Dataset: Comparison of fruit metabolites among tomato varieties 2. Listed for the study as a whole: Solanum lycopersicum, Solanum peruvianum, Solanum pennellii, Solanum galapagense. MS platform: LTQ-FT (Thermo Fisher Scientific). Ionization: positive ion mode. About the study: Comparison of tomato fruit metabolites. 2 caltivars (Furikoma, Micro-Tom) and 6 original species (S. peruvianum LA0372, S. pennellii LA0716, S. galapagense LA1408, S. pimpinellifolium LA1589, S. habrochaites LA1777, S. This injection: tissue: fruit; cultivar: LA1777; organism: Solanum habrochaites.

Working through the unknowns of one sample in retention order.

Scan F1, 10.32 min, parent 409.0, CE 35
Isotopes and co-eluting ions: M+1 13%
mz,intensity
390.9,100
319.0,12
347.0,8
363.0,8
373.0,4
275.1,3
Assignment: Reads as inorganic or metal-containing ion. (p = 0.80)

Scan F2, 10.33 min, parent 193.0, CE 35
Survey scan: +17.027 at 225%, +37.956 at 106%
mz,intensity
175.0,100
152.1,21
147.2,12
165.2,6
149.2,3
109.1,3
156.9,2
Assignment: Ion formula probably C6H9O7+. This scan alone may not settle the call.

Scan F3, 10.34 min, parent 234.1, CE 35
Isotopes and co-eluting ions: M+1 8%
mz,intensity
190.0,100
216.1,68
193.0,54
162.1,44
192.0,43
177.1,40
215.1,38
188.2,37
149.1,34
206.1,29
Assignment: Ion formula probably C8H12NO7+. This ion alone may not settle the call.

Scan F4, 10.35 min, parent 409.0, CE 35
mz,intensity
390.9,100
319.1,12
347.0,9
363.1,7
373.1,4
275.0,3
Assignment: Reads as inorganic or metal-containing ion. This scan alone may not settle the call. (p = 0.78)

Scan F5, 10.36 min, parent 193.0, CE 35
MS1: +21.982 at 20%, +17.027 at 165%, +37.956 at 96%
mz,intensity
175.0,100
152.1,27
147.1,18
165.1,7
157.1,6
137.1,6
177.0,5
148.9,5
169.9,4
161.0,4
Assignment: Ion formula probably C6H9O7+. This scan alone may not settle the call.

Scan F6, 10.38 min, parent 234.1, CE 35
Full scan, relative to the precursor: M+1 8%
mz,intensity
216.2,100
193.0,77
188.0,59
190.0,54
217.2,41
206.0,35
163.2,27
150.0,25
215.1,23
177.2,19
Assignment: Ion formula probably C8H12NO7+. This ion alone may not settle the call.

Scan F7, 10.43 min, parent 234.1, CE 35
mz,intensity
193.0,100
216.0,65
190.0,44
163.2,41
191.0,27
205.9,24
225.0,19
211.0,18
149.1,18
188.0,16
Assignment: Ion formula probably C8H12NO7+. This ion alone may not settle the call.

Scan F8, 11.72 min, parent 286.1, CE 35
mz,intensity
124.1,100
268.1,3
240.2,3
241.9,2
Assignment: Ion formula probably C11H16N3O6+. This ion alone may not settle the call.
